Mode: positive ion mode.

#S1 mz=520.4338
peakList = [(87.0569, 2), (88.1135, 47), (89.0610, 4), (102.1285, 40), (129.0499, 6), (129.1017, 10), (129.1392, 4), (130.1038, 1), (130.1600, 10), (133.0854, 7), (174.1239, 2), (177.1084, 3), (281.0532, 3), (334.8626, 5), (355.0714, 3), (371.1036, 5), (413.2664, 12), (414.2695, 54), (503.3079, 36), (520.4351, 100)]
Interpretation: Small ions: 130.1600 C8H20N+, 129.1392 C7H17N2+, 102.1285 C6H16N+, 89.0610 C4H9O2+. Eluted at 302 s.

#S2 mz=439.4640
peakList = [(88.1132, 100, "C5H14N+"), (102.1294, 2), (239.1473, 4), (240.1539, 4), (352.1914, 2), (352.3586, 19, "C23H46NO+ (C5H13N lost)"), (397.1822, 4), (422.3562, 9), (439.4610, 77, "precursor")]
Interpretation: Tentative composition C28H59N2O+. A better scan would help confirm this. Confidence 0.77. Eluted at 304 s.

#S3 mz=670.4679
peakList = [(119.0856, 19, "C9H11+"), (385.2935, 3), (519.3665, 4), (533.3482, 2), (653.4395, 100, "C40H61O7+ (NH3 lost)"), (670.4666, 51, "precursor")]
Interpretation: C40H64NO7+; most likely C40H60O7 as [M+NH4]+. No structure assigned. Confidence 0.79. Eluted at 319 s.
Candidates for C40H60O7 [M+NH4]+, with the chance of each: CCCCCCCCCCCCCCCCCC(=O)OCC(O)C1OC(c2ccc(C)cc2)OC2COC(c3ccc(C)cc3)OC21, p=30%; CCCCCCCCCCCCCCCCCC(=O)OCC(O)C1OC(c2ccc(C)c(C)c2)OC2COC(c3ccccc3)OC21 (in silico), p=3%; CCCCCCCCCCCCCCCC(=O)OCC(O)C1OC(c2ccc(CC)cc2)OC2COC(c3ccc(CC)cc3)OC21 (in silico), p=3%; other, p=64%

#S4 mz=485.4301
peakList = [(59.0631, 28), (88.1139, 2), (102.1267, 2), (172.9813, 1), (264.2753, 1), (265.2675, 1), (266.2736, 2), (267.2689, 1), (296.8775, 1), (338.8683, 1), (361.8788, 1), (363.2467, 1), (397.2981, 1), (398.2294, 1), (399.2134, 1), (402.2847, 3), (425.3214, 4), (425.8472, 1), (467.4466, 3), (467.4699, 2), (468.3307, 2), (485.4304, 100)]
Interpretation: Ion formula C28H57N2O4+; adduct and structure open. This ion alone may not settle the call. Eluted at 328 s.

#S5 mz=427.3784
peakList = [(57.0720, 3), (71.0884, 3), (88.1099, 3), (102.1270, 2), (103.1302, 2), (121.1012, 8, "C9H13+"), (131.0891, 2), (139.1117, 18, "C9H15O+"), (167.1053, 3), (185.1172, 98, "C10H17O3+"), (203.1222, 4), (203.1344, 3), (297.2455, 16), (315.2544, 20, "C18H35O4+"), (410.4084, 3), (427.3766, 100, "precursor")]
Interpretation: C26H51O4+; most likely C26H50O4 as [M+H]+. No structure assigned. Class: Fatty Acyls. A better scan would help confirm this. Confidence 0.93. Eluted at 329 s.
Candidates for C26H50O4 [M+H]+, with the chance of each: Dioctyl sebacate, CCCCCCCCOC(=O)CCCCCCCCC(=O)OCCCCCCCC, p=30%; bis (2ethylhexyl) sebacate, CCCCC(CC)COC(=O)CCCCCCCCC(=O)OCC(CC)CCCC, p=7%; 10-O-(2-ethylhexyl) 1-O-octyl decanedioate, CCCCCCCCOC(=O)CCCCCCCCC(=O)OCC(CC)CCCC, p=5%; bis(6-methylheptyl) decanedioate, CC(C)CCCCCOC(=O)CCCCCCCCC(=O)OCCCCCC(C)C, p=3%; other, p=55%

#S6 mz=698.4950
peakList = [(119.0860, 16, "C9H11+"), (413.3242, 3), (547.3982, 5, "C33H55O6+"), (681.4708, 100, "C42H65O7+ (NH3 lost)"), (698.4990, 52, "precursor")]
Interpretation: Tentative composition C42H68NO7+. Confidence 0.58. Eluted at 363 s.
Candidates for C42H64O7 [M+NH4]+, with the chance of each: CCCCCCCCCCCCCCCCCC(=O)OCC(O)C1OC(c2ccc(C)c(C)c2)OC2COC(c3ccc(C)c(C)c3)OC21, p=14%; other, p=86%

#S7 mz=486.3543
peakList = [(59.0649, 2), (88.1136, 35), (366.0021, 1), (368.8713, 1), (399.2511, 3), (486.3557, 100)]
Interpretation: Tentative composition C28H49NNaO4+. This ion alone may not settle the call. Eluted at 375 s.

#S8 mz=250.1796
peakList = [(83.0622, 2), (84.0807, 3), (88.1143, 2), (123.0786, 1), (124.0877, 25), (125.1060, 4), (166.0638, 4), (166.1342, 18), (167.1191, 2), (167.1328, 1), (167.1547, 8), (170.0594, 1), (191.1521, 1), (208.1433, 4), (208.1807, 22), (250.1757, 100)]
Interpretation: Small ions: 84.0807 C5H10N+. Eluted at 377 s.

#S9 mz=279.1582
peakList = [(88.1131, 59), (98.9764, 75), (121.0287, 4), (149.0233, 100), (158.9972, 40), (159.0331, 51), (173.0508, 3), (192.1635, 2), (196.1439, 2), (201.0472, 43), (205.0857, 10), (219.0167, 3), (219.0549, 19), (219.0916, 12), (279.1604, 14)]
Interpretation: Probably not a sample metabolite as such: calcium adduct ion, CaC10H27N2O4+. Confidence 0.73. Eluted at 402 s.

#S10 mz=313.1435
peakList = [(65.0426, 3), (88.1142, 3), (91.0556, 81), (102.1259, 3), (149.0232, 100, "C8H5O3+"), (205.0855, 37, "C12H13O3+"), (226.1570, 3), (230.1595, 2), (239.0704, 7, "C15H11O3+ (C4H10O lost)"), (313.1436, 51, "precursor")]
Interpretation: Likely Benzyl butyl phthalate, CCCCOC(=O)c1ccccc1C(=O)OCc1ccccc1 or a close isomer (C19H20O4, [M+H]+). Class: Benzene and substituted derivatives. A better scan would help confirm this. Confidence 0.75. Eluted at 403 s.
Candidates for C19H20O4 [M+H]+, with the chance of each: Benzyl butyl phthalate, CCCCOC(=O)c1ccccc1C(=O)OCc1ccccc1, p=75%; other, p=25%

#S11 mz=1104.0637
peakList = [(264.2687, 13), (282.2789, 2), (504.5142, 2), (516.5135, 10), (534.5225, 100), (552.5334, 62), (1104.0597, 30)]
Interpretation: Tentative composition C70H139N2O6+. Much of the strong signal is not assigned to this ion. Eluted at 428 s.

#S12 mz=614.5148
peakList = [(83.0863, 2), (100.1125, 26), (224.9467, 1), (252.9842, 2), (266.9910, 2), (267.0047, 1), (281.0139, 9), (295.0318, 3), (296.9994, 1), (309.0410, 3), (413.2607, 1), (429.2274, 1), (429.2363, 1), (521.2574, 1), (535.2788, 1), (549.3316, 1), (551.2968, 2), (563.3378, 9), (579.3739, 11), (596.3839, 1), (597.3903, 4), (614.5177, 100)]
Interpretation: Small ions: 100.1125 C6H14N+, 83.0863 C6H11+. Eluted at 438 s.

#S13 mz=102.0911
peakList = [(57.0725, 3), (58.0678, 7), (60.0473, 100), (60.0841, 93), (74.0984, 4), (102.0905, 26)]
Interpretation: Tentative composition C5H12NO+. Eluted at 444 s.

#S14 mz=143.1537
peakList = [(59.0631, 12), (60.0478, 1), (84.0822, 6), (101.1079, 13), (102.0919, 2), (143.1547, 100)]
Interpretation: C8H19N2+; most likely C8H18N2 as [M+H]+. No structure assigned. Eluted at 446 s.

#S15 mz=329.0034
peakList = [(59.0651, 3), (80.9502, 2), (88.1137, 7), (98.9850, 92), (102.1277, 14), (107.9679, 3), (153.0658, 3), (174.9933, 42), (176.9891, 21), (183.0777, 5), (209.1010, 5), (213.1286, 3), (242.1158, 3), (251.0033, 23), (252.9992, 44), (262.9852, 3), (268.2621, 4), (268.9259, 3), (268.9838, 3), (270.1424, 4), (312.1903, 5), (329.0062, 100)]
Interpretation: Small ions: 102.1277 C6H16N+. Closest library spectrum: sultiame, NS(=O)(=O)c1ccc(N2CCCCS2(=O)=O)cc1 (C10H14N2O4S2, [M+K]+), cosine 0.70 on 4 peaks; too weak to name it. Eluted at 449 s.

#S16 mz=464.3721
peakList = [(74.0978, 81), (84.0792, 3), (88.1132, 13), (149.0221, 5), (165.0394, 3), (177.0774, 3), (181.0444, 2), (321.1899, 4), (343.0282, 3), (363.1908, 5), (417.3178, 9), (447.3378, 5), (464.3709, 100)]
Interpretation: Tentative composition C28H50NO4+. A better scan would help confirm this. Eluted at 454 s.

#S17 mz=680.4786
peakList = [(439.2029, 4, "C26H32O4P+"), (495.2652, 18, "C30H40O4P+"), (551.3282, 23, "C34H48O4P+"), (607.3904, 33, "C38H56O4P+ (C4H11N lost)"), (663.4522, 100, "C42H64O4P+ (NH3 lost)"), (680.4788, 15, "precursor")]
Interpretation: Likely Tris(2,4-di-tert-butylphenyl)phosphate, CC(C)(C)c1ccc(OP(=O)(Oc2ccc(C(C)(C)C)cc2C(C)(C)C)Oc2ccc(C(C)(C)C)cc2C(C)(C)C)c(C(C)(C)C)c1 (C42H63O4P, [M+NH4]+). Class: Organic phosphoric acids and derivatives. Confidence 0.73. Eluted at 455 s.
Candidates for C42H63O4P [M+NH4]+, with the chance of each: Tris(2,4-di-tert-butylphenyl)phosphate, CC(C)(C)c1ccc(OP(=O)(Oc2ccc(C(C)(C)C)cc2C(C)(C)C)Oc2ccc(C(C)(C)C)cc2C(C)(C)C)c(C(C)(C)C)c1, p=73%; tris(3,5-ditert-butylphenyl) phosphate, CC(C)(C)c1cc(OP(=O)(Oc2cc(C(C)(C)C)cc(C(C)(C)C)c2)Oc2cc(C(C)(C)C)cc(C(C)(C)C)c2)cc(C(C)(C)C)c1, p=4%; other, p=23%

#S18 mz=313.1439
peakList = [(65.0393, 2), (88.1127, 3), (91.0551, 84, "C7H7+"), (149.0223, 100, "C8H5O3+"), (205.0853, 29, "C12H13O3+"), (226.1929, 2), (239.0651, 6), (239.0844, 3), (313.1449, 50, "precursor")]
Interpretation: Likely Benzyl butyl phthalate, CCCCOC(=O)c1ccccc1C(=O)OCc1ccccc1 or a close isomer (C19H20O4, [M+H]+). Class: Benzene and substituted derivatives. Confidence 0.81. Eluted at 457 s.
Candidates for C19H20O4 [M+H]+, with the chance of each: Benzyl butyl phthalate, CCCCOC(=O)c1ccccc1C(=O)OCc1ccccc1, p=45%; other, p=55%

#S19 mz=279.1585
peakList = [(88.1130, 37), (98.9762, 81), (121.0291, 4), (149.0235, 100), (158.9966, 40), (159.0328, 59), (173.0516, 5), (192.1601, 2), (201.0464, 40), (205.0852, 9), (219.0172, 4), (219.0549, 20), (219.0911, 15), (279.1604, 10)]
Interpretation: Probably not a sample metabolite as such: calcium adduct ion, CaC10H27N2O4+. Confidence 0.73. Eluted at 459 s.

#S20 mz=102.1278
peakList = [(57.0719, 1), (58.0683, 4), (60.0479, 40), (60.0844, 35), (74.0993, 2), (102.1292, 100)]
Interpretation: Tentative composition C6H16N+. Eluted at 462 s.

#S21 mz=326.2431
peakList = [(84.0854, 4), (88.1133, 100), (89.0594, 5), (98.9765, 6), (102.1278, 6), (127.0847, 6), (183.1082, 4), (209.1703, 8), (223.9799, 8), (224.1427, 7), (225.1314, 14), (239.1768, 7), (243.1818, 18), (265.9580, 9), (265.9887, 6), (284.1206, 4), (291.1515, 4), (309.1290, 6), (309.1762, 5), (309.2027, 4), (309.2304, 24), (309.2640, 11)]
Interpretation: Small ions: 102.1278 C6H16N+, 89.0594 C4H9O2+, 88.1133 C5H14N+. Eluted at 477 s.

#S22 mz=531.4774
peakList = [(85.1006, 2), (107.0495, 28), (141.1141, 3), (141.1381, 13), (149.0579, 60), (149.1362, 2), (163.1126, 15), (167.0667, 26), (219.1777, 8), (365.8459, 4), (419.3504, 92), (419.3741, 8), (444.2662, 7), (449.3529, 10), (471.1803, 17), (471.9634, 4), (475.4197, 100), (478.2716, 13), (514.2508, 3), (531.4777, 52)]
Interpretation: Ion formula C35H63O3+; adduct and structure open. This ion alone may not settle the call. Eluted at 488 s.

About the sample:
Sample: method: reversed-phase LC-MS, positive mode, QTOF; material: lipid standards; run type: standard
Project: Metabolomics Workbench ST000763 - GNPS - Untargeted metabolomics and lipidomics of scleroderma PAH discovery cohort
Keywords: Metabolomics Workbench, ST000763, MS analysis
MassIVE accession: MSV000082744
